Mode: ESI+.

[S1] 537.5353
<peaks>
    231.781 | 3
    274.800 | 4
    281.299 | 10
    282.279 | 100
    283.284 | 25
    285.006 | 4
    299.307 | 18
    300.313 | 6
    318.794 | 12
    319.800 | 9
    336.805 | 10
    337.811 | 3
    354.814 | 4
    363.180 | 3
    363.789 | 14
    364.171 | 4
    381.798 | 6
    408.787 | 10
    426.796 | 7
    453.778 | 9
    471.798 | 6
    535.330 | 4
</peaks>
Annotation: Tentatively N-[2-(hexadecanoylamino)ethyl]hexadecanamide, CCCCCCCCCCCCCCCC(=O)NCCNC(=O)CCCCCCCCCCCCCCC or a related isomer (C34H68N2O2, [M+H]+). Class: Fatty Acyls. tR 10.6 min.
Candidates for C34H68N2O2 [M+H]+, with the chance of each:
  N-[2-(hexadecanoylamino)ethyl]hexadecanamide, CCCCCCCCCCCCCCCC(=O)NCCNC(=O)CCCCCCCCCCCCCCC (64%)
  not listed (36%)
Peaks:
  282.279 = C18H36NO+

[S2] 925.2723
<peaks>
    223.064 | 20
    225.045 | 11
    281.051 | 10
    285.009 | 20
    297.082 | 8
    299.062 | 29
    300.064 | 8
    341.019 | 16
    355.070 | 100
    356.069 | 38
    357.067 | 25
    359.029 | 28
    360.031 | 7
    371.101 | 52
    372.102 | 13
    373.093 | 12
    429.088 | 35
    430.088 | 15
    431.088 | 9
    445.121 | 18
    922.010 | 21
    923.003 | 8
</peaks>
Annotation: Likely siloxane background ion. tR 10.9 min.

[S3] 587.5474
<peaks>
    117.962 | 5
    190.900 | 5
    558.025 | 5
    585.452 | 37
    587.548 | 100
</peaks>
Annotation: Likely inorganic or metal-containing ion. This scan alone may not settle the call. tR 11.1 min.

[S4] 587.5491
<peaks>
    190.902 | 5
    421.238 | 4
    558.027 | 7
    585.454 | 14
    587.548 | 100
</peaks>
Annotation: Likely inorganic or metal-containing ion. This scan alone may not settle the call. tR 11.1 min.

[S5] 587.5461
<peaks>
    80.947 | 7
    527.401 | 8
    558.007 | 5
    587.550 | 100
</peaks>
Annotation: Likely inorganic or metal-containing ion. This scan alone may not settle the call. tR 11.2 min.

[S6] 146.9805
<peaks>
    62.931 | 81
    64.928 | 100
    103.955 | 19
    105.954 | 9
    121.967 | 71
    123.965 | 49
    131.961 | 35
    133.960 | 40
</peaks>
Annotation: Likely inorganic or metal-containing ion. tR 11.4 min.

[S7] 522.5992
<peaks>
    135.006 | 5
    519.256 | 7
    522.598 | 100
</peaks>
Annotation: Ion formula probably C36H76N+. This scan alone may not settle the call. tR 11.5 min.

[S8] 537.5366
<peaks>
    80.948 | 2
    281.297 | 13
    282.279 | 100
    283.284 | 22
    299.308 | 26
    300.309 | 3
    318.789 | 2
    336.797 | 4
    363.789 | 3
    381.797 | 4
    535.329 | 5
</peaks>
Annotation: Tentatively N-[2-(hexadecanoylamino)ethyl]hexadecanamide, CCCCCCCCCCCCCCCC(=O)NCCNC(=O)CCCCCCCCCCCCCCC or a related isomer (C34H68N2O2, [M+H]+). Class: Fatty Acyls. tR 11.5 min.
Candidates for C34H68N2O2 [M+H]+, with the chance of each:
  N-[2-(hexadecanoylamino)ethyl]hexadecanamide, CCCCCCCCCCCCCCCC(=O)NCCNC(=O)CCCCCCCCCCCCCCC (65%)
  not listed (35%)
Peaks:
  282.279 = C18H36NO+

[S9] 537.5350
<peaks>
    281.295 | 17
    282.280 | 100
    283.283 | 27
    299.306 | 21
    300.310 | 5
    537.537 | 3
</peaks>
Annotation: Tentatively N-[2-(hexadecanoylamino)ethyl]hexadecanamide, CCCCCCCCCCCCCCCC(=O)NCCNC(=O)CCCCCCCCCCCCCCC or a related isomer (C34H68N2O2, [M+H]+). Class: Fatty Acyls. tR 11.5 min.
Candidates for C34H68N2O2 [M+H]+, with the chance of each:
  N-[2-(hexadecanoylamino)ethyl]hexadecanamide, CCCCCCCCCCCCCCCC(=O)NCCNC(=O)CCCCCCCCCCCCCCC (68%)
  not listed (32%)
Peaks:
  281.295 = C18H37N2+
  282.280 = C18H36NO+
  299.306 = C18H39N2O+
  537.537 = C34H69N2O2+ (precursor)

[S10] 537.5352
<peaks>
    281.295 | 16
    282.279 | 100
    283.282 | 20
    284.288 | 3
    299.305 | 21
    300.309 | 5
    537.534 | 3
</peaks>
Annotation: Tentatively N-[2-(hexadecanoylamino)ethyl]hexadecanamide, CCCCCCCCCCCCCCCC(=O)NCCNC(=O)CCCCCCCCCCCCCCC or a related isomer (C34H68N2O2, [M+H]+). Class: Fatty Acyls. tR 11.6 min.
Candidates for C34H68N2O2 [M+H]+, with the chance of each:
  N-[2-(hexadecanoylamino)ethyl]hexadecanamide, CCCCCCCCCCCCCCCC(=O)NCCNC(=O)CCCCCCCCCCCCCCC (68%)
  not listed (32%)
Peaks:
  281.295 = C18H37N2+
  282.279 = C18H36NO+
  299.305 = C18H39N2O+
  537.534 = C34H69N2O2+ (precursor)

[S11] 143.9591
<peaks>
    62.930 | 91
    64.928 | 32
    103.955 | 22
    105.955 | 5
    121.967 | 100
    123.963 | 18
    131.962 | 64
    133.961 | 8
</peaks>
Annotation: Likely inorganic or metal-containing ion. tR 11.6 min.

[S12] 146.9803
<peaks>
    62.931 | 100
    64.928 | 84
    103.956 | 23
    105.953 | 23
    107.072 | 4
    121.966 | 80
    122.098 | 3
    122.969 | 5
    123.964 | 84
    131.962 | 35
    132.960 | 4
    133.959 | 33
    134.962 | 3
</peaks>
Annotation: Likely inorganic or metal-containing ion. tR 12.0 min.

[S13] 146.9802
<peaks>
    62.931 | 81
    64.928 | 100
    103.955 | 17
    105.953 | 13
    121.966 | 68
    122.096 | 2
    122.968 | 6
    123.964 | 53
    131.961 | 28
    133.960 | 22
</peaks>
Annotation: Likely inorganic or metal-containing ion. tR 12.0 min.

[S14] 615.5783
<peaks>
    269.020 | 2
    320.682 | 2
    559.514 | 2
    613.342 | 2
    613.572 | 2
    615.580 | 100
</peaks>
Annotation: The ion is C38H76N2NaO2+. This ion alone may not settle the call. tR 12.0 min.

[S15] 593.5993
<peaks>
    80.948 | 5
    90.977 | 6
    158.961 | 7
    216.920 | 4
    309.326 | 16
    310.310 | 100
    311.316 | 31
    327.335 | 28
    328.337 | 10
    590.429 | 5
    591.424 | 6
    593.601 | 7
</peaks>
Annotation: Ion formula probably C38H77N2O2+. This spectrum alone may not be enough to confirm it. tR 12.0 min.
Candidates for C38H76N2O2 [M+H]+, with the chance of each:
  CCCCCCCCCCCCCCCCCC(=O)NCCNC(=O)CCCCCCCCCCCCCCCCC (39%)
  not listed (61%)
Peaks:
  309.326 = C20H41N2+
  310.310 = C20H40NO+
  593.601 = C38H77N2O2+ (precursor)

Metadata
Organism: Acinonyx jubatus
Acquired on: maXis
Run details: extract: 50% methanol; method: C18 UHPLC, maXis Q-TOF, positive mode; treatment: diet transition phase 3; material: feces
Project: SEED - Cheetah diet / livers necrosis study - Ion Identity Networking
Tags: cheetah, liver, diet, food, fecal
